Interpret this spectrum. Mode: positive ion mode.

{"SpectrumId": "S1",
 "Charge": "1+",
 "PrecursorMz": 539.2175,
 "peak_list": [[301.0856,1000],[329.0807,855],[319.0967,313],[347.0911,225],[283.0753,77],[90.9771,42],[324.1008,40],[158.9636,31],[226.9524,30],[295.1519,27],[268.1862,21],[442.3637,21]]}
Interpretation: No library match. Formula candidates: C24H35N4O8S+ (score 0.13, explains 84%). RT 3.6 min.

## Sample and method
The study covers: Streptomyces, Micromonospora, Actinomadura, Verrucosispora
Instrument: Q Exactive
Strain: PTE-039
Extract: ethyl acetate
Method: Q Exactive, C18, positive mode
Medium: medium A1
Material: bacterial culture crude extract
Time: 7 days
Project: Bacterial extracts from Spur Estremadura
